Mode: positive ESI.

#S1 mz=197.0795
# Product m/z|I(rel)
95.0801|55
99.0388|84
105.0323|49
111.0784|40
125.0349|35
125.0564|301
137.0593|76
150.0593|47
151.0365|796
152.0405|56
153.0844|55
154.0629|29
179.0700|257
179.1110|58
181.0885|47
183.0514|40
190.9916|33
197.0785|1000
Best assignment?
Ion formula C10H13O4+; adduct and structure open. A better scan would help confirm this. Elutes at 2.3 min.

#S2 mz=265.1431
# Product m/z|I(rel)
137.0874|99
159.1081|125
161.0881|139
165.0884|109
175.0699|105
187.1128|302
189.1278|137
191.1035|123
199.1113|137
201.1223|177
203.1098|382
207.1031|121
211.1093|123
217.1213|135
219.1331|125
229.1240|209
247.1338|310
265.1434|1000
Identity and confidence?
Ion formula C15H21O4+; adduct and structure open. Elutes at 2.2 min.

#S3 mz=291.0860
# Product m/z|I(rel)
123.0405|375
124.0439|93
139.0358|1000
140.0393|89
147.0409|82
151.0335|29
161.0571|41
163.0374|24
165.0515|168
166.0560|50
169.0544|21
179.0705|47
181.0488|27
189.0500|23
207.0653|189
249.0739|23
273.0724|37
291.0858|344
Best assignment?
Ion formula C15H15O6+; adduct and structure open. A better scan would help confirm this. Some main peaks are unassigned, so the spectrum may be mixed. Elutes at 2.1 min.

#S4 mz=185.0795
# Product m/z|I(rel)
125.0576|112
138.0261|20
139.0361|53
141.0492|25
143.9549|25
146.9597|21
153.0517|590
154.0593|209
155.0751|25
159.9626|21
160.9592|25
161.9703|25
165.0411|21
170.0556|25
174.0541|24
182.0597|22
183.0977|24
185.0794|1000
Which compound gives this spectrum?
Ion formula C9H13O4+; adduct and structure open. Elutes at 2.2 min.

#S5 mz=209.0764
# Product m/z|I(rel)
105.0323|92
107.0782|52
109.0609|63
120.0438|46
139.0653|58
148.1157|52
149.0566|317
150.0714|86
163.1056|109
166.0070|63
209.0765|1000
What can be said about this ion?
Best ion formula, uncertain: C9H14NaO4+. A better scan would help confirm this. Elutes at 2.3 min.

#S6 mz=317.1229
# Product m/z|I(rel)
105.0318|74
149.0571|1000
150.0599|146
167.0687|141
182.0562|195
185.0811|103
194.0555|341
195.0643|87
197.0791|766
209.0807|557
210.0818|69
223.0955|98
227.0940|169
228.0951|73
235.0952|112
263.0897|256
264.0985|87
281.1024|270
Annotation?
Main product ions: 281.1024 C14H17O6+, 263.0897 C14H15O5+, 209.0807 C11H13O4+, 197.0791 C10H13O4+. Likely formula C14H20O8 ([M+H]+, ion C14H21O8+). Elutes at 2.3 min.

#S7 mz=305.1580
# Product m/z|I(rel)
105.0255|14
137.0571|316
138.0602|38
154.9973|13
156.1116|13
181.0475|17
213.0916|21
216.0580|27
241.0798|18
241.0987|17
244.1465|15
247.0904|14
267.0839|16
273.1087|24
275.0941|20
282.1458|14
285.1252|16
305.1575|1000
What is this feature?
Tentatively Hexaethylene glycol, OCCOCCOCCOCCOCCOCCO (C12H26O7, [M+Na]+). Another ion of the same compound would help confirm this. Elutes at 2.2 min.

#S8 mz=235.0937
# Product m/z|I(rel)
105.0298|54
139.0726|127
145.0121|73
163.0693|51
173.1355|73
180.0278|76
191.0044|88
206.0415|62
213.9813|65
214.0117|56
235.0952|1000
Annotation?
Best ion formula, uncertain: C11H16NaO4+. Another ion of the same compound would help confirm this. Elutes at 2.2 min.

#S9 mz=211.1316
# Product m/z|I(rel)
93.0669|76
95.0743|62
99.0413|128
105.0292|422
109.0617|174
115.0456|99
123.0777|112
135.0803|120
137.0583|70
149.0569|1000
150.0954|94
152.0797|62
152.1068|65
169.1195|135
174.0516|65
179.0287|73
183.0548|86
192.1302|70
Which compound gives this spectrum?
Ion formula C12H19O3+; adduct and structure open. A better scan would help confirm this. Some main peaks are unassigned, so the spectrum may be mixed. Elutes at 2.3 min.

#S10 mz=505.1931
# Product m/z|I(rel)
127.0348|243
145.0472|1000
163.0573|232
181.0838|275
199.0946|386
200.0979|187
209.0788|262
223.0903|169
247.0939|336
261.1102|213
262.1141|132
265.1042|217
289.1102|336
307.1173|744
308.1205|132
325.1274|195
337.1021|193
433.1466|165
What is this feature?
Fragment formulas: 307.1173 C16H19O6+, 199.0946 C10H15O4+, 145.0472 C6H9O4+. Likely formula C22H32O13 ([M+H]+, ion C22H33O13+). Elutes at 2.4 min.

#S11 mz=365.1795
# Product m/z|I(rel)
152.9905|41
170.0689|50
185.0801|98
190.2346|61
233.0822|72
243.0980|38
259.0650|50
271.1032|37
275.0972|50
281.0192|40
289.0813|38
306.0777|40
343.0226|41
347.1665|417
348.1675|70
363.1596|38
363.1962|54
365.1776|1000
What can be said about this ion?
Formula candidates: C15H26N4NaO5+ 0.12. Precursor loses H2O to 347.1665. Elutes at 2.2 min.

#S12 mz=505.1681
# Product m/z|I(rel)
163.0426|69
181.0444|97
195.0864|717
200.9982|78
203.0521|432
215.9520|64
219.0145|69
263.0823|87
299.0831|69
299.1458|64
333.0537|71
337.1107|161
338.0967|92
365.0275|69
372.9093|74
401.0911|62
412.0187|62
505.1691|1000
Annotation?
Likely formula C23H30O11 ([M+Na]+, ion C23H30NaO11+). A better scan would help confirm this. Elutes at 2.2 min.
Structure candidates for C23H30O11 [M+Na]+, most likely first: Hovetrichoside A, COc1cc(C(CO)C(OC2OC(CO)C(O)C(O)C2O)c2ccc(O)c(OC)c2)ccc1O (0.10); other (0.90)

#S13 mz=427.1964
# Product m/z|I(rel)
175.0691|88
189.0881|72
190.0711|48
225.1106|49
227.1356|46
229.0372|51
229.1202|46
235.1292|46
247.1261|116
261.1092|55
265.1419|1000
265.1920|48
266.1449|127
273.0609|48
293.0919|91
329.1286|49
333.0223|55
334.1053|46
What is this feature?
Likely formula C21H30O9 ([M+H]+, ion C21H31O9+). A better scan would help confirm this. Elutes at 2.2 min.

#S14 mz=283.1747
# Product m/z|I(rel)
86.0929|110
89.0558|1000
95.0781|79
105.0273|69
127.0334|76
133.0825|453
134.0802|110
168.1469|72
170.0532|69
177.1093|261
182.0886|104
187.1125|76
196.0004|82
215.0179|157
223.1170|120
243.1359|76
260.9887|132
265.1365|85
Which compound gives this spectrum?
Ion formula C12H27O7+; adduct and structure open. Some main peaks are unassigned, so the spectrum may be mixed. Elutes at 2.2 min.

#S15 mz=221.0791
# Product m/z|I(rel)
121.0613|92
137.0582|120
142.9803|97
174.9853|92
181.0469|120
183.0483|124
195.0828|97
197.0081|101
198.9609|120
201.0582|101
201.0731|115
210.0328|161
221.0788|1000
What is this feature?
Best ion formula, uncertain: C10H14NaO4+. Another ion of the same compound would help confirm this. Elutes at 2.2 min.

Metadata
Organism or sample type: Homo sapiens
Acquired on: maXis
Study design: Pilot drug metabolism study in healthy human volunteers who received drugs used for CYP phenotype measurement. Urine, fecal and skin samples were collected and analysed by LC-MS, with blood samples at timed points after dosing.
Sample: clinical group: healthy; material: skin
Title: DrugMetabolism
